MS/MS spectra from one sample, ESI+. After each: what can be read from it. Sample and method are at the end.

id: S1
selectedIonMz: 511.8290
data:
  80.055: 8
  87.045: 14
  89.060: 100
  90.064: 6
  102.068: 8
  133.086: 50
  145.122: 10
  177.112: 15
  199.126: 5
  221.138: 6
Small ions: 145.122 C8H17O2+, 133.086 C6H13O3+, 89.060 C4H9O2+, 87.045 C4H7O2+. Often a marker: 133.086 (polyethylene glycol unit), 89.060 (polyethylene glycol unit); isomers are possible. No formula scored well. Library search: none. tR 5.5 min.

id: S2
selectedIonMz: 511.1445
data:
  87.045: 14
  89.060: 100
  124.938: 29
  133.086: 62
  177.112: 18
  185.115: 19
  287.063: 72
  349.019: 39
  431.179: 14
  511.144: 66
Losses from the precursor: HPO3 to 431.179. Small ions: 133.086 C6H13O3+, 89.060 C4H9O2+, 87.045 C4H7O2+. Often a marker: 133.086 (polyethylene glycol unit), 89.060 (polyethylene glycol unit); isomers are possible. No formula scored well. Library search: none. tR 5.5 min.

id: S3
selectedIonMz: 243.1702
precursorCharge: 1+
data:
  85.065: 4  # C5H9O+ loss of C7H14N2O2
  88.113: 11  # C5H14N+ loss of C7H9NO3
  111.044: 2
  128.071: 3
  152.143: 3
  170.154: 83  # C10H20NO+ loss of C2H3NO2
  198.149: 100  # C11H20NO2+ loss of CH3NO
  243.170: 2  # C12H23N2O3+ precursor
C12H23N2O3+; most likely C12H22N2O3 as [M+H]+. No structure assigned. Estimated probability 0.74. tR 5.7 min.

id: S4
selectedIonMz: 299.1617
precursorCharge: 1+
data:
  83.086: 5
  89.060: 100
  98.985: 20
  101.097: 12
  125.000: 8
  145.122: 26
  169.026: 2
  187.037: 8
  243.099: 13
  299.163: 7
Losses from the precursor: C4H8 to 243.099. Tentative formulas, best first: C12H28O6P+ 0.65; C17H24NaO3+ 0.09. Top candidate: [M+H]+ of C12H27O6P. Assuming C12H28O6P+: main product ions: 243.099 C8H20O6P+, 187.037 C4H12O6P+, 145.122 C8H17O2+, 125.000 C2H6O4P+, 101.097 C6H13O+, 98.985 H4O4P+, 89.060 C4H9O2+, 83.086 C6H11+. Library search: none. tR 5.8 min.

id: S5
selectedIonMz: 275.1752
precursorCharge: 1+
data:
  80.948: 2
  134.060: 6  # C8H8NO+ loss of C8H15NO
  146.060: 96  # C9H8NO+ loss of C7H15NO
  202.123: 7  # C13H16NO+ loss of C3H7NO
  210.950: 7
  216.138: 100  # C14H18NO+ loss of C2H5NO
  219.150: 2
  233.165: 81  # C14H21N2O+ loss of C2H2O
  257.165: 5  # C16H21N2O+ loss of H2O
  275.175: 75  # C16H23N2O2+ precursor
C16H23N2O2+; most likely C16H22N2O2 as [M+H]+. No structure assigned. Estimated probability 0.89. tR 5.9 min.
Possible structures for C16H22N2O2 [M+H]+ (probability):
  CC(=O)NCCCCCCc1c[nH]c2ccc(O)cc12 (in silico), p=0.10
  not listed, p=0.90

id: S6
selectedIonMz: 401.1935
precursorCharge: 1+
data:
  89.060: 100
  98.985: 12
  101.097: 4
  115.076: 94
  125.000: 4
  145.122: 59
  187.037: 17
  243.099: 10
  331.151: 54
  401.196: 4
Small ions: 145.122 C8H17O2+, 115.076 C6H11O2+, 89.060 C4H9O2+. Often a marker: 89.060 (polyethylene glycol unit); isomers are possible. No formula scored well. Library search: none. tR 6.2 min.

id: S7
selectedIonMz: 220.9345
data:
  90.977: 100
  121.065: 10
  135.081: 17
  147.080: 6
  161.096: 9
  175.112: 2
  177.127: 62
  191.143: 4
No formula scored well. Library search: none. tR 6.2 min.

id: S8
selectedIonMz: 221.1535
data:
  90.977: 95
  121.065: 16  # C8H9O+ loss of C6H12O
  135.080: 29  # C9H11O+ loss of C5H10O
  147.080: 10  # C10H11O+ loss of C4H10O
  161.096: 13  # C11H13O+ loss of C3H8O
  175.112: 2
  177.127: 100  # C12H17O+ loss of C2H4O
  191.143: 10  # C13H19O+ loss of CH2O
  221.153: 35  # C14H21O2+ precursor
C14H21O2+; most likely C14H20O2 as [M+H]+. No structure assigned. Estimated probability 0.72. tR 6.2 min.

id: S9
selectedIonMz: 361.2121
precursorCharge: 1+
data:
  134.060: 3
  146.060: 100  # C9H8NO+
  216.138: 100  # C14H18NO+ loss of C6H11NO3
  233.165: 10  # C14H21N2O+ loss of C6H8O3
  343.201: 31
  361.212: 9  # C20H29N2O4+ precursor
C20H29N2O4+; most likely C20H28N2O4 as [M+H]+. No structure assigned. Estimated probability 0.89. tR 6.2 min.

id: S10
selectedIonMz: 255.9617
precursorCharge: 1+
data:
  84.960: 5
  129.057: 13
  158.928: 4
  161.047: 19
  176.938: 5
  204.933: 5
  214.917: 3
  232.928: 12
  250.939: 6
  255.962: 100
Likely inorganic or metal-containing ion. Estimated probability 0.65. tR 6.3 min.

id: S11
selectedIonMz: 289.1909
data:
  90.977: 100
  148.076: 4  # C9H10NO+ loss of C8H15NO
  160.076: 70  # C10H10NO+ loss of C7H15NO
  220.934: 37
  229.169: 6
  230.154: 81  # C15H20NO+ loss of C2H5NO
  242.907: 3
  247.180: 61  # C15H23N2O+ loss of C2H2O
  271.180: 4
  289.191: 69  # C17H25N2O2+ precursor
Best ion formula, uncertain: C17H25N2O2+. Estimated probability 0.64. tR 6.5 min.

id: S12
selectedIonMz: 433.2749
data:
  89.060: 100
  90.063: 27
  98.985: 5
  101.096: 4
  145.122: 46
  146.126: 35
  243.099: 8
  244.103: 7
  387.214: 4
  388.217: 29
C18H43NO8P+; most likely C18H39O8P as [M+NH4]+. No structure assigned. What was isolated is the M+1 isotope of that ion. Estimated probability 0.74. tR 6.6 min.

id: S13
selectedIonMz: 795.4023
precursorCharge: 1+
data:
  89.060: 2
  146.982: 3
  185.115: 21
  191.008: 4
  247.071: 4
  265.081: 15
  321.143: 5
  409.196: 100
Best ion formula, uncertain: C32H70NaO16P2+. tR 6.6 min.

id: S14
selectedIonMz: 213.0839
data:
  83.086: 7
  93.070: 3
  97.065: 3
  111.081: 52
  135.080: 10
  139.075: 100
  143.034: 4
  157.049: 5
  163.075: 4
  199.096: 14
No formula scored well. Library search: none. tR 6.6 min.

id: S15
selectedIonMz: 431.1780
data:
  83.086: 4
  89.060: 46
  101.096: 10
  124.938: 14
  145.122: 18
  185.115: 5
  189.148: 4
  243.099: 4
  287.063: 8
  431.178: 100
Small ions: 145.122 C8H17O2+, 101.096 C6H13O+, 89.060 C4H9O2+, 83.086 C6H11+. Often a marker: 89.060 (polyethylene glycol unit); isomers are possible. No formula scored well. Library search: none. tR 6.8 min.

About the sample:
Source given for the study: environmental samples
MS platform: Q Exactive
Preparation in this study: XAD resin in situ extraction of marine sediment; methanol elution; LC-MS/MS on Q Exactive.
Extract: XAD resin in situ extraction
Material: marine sediment
Study: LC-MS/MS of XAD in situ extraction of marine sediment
